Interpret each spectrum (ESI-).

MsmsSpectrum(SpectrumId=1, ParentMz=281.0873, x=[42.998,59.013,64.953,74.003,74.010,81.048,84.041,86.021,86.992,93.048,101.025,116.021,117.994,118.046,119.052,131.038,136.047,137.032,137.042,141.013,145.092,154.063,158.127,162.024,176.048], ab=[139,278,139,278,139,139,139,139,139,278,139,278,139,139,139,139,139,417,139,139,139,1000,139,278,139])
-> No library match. Formula: undetermined. Losses from the precursor: C6H12O6 to 101.025. Small ions: 101.025 C4H5O3-, 59.013 C2H3O2-. Retention time: 6.5 min.

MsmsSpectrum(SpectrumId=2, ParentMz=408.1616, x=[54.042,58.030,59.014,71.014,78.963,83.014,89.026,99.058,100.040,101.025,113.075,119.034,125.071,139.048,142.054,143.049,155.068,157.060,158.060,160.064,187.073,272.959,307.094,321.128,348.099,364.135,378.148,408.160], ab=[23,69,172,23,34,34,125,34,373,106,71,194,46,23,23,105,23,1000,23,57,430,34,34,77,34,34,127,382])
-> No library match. Formula: undetermined. Small ions: 101.025 C4H5O3-, 59.014 C2H3O2-, 58.030 C2H4NO-. Retention time: 6.5 min.

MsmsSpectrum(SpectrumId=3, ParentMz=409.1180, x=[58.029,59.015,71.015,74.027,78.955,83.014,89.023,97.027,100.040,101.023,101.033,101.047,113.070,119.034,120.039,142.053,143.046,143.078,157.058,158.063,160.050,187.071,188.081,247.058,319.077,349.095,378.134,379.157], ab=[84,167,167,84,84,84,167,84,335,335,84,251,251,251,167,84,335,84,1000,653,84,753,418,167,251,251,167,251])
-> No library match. Formula: undetermined. Losses from the precursor: C2H4O2 to 349.095. Small ions: 89.023 C3H5O3-, 83.014 C4H3O2-, 71.015 C3H3O2-, 59.015 C2H3O2-, 58.029 C2H4NO-. Often a marker: 89.023 (lactate); isomers are possible. Retention time: 6.5 min.

MsmsSpectrum(SpectrumId=4, ParentMz=274.1415, x=[73.039,98.026,100.072,102.050,128.034,143.120,145.097,146.038,154.061,155.059,158.129,176.040], ab=[80,160,80,240,80,80,320,80,160,80,1000,80], ann=["","","","","C5H6NO3-","C7H15N2O-","C6H13N2O2-","","C6H8N3O2-","","C7H16N3O-",""])
-> Likely formula C11H21N3O5 ([M-H]-, ion C11H20N3O5-). This scan alone may not settle the call. Retention time: 6.5 min.
Structure candidates for C11H21N3O5 [M-H]-, most likely first: lysylglutamic acid, NCCCCC(N)C(=O)NC(CCC(=O)O)C(=O)O: 11% | something else: 89%

MsmsSpectrum(SpectrumId=5, ParentMz=193.0354, x=[41.004,43.018,45.001,55.020,57.000,57.037,59.012,67.021,71.014,72.993,73.032,75.006,78.960,83.011,85.028,87.004,89.027,95.021,99.007,101.027,103.001,113.023,113.030], ab=[64,127,64,64,32,127,1000,32,527,426,95,32,32,32,519,32,32,64,32,64,32,159,32], ann=["C2HO-","C2H3O-","","C3H3O-","","","","","C3H3O2-","C2HO3-","","","","","C4H5O2-","","","","","","","",""])
-> Ion formula probably C6H9O7-. Another ion of the same compound would help confirm this. Retention time: 6.5 min.

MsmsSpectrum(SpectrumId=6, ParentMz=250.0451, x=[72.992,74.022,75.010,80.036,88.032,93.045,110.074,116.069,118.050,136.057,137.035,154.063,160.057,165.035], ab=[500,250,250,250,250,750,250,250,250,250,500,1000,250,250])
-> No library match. Candidate ion formulas, none certain: C10H8N3O5- 0.26. Small ions: 118.050 C4H8NO3-, 72.992 C2HO3-. The spectrum may be mixed. Retention time: 6.5 min.

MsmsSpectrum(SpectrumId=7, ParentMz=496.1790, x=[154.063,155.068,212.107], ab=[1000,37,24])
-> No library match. Candidate ion formulas, none certain: C18H30N3O13- 0.11. Retention time: 6.5 min.

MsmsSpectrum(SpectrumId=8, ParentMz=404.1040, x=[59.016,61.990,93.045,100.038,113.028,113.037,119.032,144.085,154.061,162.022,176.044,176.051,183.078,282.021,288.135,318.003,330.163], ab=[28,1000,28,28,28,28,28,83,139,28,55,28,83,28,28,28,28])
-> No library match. Formula: undetermined. Retention time: 6.5 min.

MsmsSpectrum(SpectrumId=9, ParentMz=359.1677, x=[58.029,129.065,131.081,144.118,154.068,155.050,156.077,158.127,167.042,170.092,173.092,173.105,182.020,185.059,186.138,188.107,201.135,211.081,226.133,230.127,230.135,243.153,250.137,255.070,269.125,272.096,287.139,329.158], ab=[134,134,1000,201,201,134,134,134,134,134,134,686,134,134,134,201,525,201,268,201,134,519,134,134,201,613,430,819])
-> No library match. Formula: undetermined. Losses from the precursor: CH2O to 329.158, C5H7NO3 to 230.127. Small ions: 58.029 C2H4NO-. Retention time: 6.5 min.

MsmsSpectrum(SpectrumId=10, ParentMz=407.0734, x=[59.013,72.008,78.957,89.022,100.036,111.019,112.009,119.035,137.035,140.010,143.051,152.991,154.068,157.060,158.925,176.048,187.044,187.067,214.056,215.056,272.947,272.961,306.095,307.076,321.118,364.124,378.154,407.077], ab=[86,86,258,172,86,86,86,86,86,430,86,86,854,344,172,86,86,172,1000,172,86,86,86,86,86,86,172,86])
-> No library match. Formula: undetermined. Small ions: 111.019 C4H3N2O2-, 72.008 C2H2NO2-, 59.013 C2H3O2-. Retention time: 6.5 min.

MsmsSpectrum(SpectrumId=11, ParentMz=202.0737, x=[58.029,59.013,68.050,73.000,73.024,73.040,74.024,84.039,85.030,98.061,103.003,109.037,112.039,114.102,116.072,142.049,160.066], ab=[500,250,500,250,250,1000,500,250,500,500,250,250,250,250,750,500,500], ann=["C2H4NO-","C2H3O2-","C4H6N-","","","","C2H4NO2-","","C4H5O2-","C5H8NO-","C3H3O4- (loss of C5H9NO)","","","","C5H10NO2- (loss of C3H2O3)","",""])
-> Ion formula probably C8H12NO5-. Another ion of the same compound would help confirm this. Retention time: 6.5 min.

MsmsSpectrum(SpectrumId=12, ParentMz=204.0519, x=[43.018,71.011,88.041], ab=[333,667,1000], ann=["C2H3O-","","C3H6NO2-"])
-> Ion formula probably C7H10NO6-. This scan alone may not settle the call. Retention time: 6.5 min.

MsmsSpectrum(SpectrumId=13, ParentMz=176.0442, x=[66.033,67.029,72.008,80.039,81.045,93.047,105.038,108.056,110.068,110.077,132.040], ab=[40,121,80,327,360,1000,80,121,80,40,40], ann=["C2H5NNa-","","C2H2NO2-","","C4H5N2- (*Cc1c[nH]cn1)","C5H5N2- (loss of CH2NNaO2)","","C5H6N3- (*C(N)Cc1c[nH]cn1)","","",""])
-> Likely histidine, NC(Cc1c[nH]cn1)C(=O)O (C6H9N3O2, [M+Na-2H]-). Class: Carboxylic acids and derivatives. Another ion of the same compound would help confirm this. Retention time: 6.5 min.

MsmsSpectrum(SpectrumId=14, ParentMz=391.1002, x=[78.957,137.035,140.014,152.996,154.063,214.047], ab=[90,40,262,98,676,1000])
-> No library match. Candidate ion formulas, none certain: C17H20N4O3PS- 0.34; C13H20N4O8P- 0.13. Retention time: 6.5 min.

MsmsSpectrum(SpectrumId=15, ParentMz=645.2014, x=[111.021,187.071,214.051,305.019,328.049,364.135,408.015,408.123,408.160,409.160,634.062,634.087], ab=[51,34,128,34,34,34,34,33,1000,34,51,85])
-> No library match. Formula: undetermined. Retention time: 6.5 min.

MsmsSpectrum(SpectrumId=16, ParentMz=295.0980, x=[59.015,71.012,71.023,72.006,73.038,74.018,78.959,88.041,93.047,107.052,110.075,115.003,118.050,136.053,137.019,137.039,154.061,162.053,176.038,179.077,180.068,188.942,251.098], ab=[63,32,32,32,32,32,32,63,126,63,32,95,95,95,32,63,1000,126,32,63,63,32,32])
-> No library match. Formula: undetermined. Small ions: 118.050 C4H8NO3-, 115.003 C4H3O4-, 88.041 C3H6NO2-, 59.015 C2H3O2-. Retention time: 6.5 min.

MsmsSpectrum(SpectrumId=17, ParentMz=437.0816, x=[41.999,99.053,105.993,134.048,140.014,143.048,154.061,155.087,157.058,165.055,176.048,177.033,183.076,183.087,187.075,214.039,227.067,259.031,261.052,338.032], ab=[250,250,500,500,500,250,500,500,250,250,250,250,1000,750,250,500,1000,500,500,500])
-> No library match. Formula: undetermined. Losses from the precursor: C6H8O6 to 261.052. Small ions: 155.087 C12H11-. Retention time: 6.5 min.

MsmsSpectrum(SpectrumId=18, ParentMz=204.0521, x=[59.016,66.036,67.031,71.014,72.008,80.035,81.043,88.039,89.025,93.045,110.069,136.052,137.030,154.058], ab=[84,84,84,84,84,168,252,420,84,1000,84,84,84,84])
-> Ion formula probably C7H10NO6-. This scan alone may not settle the call. Much of the strong signal is not assigned to this ion. Retention time: 6.5 min.

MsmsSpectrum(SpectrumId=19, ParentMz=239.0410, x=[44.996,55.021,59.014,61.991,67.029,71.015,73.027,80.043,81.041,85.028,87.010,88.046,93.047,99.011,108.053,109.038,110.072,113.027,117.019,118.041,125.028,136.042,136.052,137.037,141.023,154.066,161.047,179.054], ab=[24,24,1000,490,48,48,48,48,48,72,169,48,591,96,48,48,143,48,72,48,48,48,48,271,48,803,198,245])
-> Composition C7H11O9-; not identified further. Another ion of the same compound would help confirm this. Much of the strong signal is not assigned to this ion. Retention time: 6.5 min.

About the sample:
Source: Homo sapiens
Mass spectrometer: ABI Sciex 6600 TripleTOF
Sample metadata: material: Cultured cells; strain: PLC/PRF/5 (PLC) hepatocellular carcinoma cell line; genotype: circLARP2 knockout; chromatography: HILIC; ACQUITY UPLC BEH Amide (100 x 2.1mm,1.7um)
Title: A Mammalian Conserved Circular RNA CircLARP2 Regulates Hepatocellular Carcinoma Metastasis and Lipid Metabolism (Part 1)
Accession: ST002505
